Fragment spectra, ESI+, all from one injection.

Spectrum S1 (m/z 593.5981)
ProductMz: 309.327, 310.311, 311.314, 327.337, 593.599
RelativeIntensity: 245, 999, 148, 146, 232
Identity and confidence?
[M+H]+ of C38H76N2O2; probably CCCCCCCCCCCCCCCCCC(=O)NCCNC(=O)CCCCCCCCCCCCCCCCC or a near isomer. Class: Fatty Acyls. Confidence 0.75. RT 860 s.
Ranked candidates for C38H76N2O2 [M+H]+: CCCCCCCCCCCCCCCCCC(=O)NCCNC(=O)CCCCCCCCCCCCCCCCC: 0.75; none of these: 0.25

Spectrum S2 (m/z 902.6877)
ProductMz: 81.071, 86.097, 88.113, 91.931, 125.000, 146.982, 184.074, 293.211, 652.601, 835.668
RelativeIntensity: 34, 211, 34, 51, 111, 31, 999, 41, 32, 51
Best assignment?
Best ion formula, uncertain: C50H97NO10P+. Class: Glycerophospholipids. This scan alone may not settle the call. Confidence 0.78. RT 862 s.

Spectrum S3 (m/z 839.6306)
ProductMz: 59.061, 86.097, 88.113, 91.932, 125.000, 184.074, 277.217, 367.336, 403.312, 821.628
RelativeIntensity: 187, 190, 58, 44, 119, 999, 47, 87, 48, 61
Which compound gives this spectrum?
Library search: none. No confident formula. Fragments with one fitting formula: 88.113 C5H14N+, 86.097 C5H12N+, 59.061 C2H7N2+. RT 863 s.

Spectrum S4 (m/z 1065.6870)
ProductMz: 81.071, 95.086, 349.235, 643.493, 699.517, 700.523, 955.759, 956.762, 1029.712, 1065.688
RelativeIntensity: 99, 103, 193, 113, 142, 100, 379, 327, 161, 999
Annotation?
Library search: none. No confident formula. Mass differences fit HCl to 1029.712. Fragments with one fitting formula: 95.086 C7H11+, 81.071 C6H9+. RT 864 s.

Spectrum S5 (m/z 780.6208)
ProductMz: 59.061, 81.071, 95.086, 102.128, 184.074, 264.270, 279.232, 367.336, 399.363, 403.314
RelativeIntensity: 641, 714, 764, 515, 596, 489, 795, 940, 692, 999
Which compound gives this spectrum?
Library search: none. No confident formula. Fragments with one fitting formula: 95.086 C7H11+, 81.071 C6H9+, 59.061 C2H7N2+. RT 865 s.

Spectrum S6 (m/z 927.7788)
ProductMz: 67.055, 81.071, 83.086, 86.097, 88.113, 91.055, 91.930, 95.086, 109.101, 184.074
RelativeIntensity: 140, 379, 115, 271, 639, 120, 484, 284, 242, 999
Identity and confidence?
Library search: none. No confident formula. Fragments with one fitting formula: 95.086 C7H11+, 88.113 C5H14N+, 81.071 C6H9+. RT 865 s.

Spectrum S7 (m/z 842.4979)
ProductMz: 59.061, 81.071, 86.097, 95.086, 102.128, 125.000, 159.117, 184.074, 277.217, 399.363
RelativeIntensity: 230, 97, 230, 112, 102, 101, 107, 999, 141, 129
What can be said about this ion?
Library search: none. No confident formula. Fragments with one fitting formula: 95.086 C7H11+, 86.097 C5H12N+, 59.061 C2H7N2+. RT 865 s.

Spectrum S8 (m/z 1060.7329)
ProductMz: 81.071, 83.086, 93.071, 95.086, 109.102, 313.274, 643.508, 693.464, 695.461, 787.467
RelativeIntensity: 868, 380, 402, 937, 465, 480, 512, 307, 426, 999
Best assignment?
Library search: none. No confident formula. Fragments with one fitting formula: 109.102 C8H13+, 95.086 C7H11+, 81.071 C6H9+. RT 866 s.

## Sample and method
Source: Homo sapiens
MS platform: Q-Exactive
Study design: Untargeted plasma lipidomics of participants with early-stage lung cancer and normal controls, to find lipid biomarkers for early detection. Runs are positive-mode LC-MS of plasma from an exploratory cohort.
Preparation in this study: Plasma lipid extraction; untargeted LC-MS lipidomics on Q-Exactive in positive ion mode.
Clinical group: normal control
Material: plasma
Method: positive mode LC-MS, Q-Exactive
Title: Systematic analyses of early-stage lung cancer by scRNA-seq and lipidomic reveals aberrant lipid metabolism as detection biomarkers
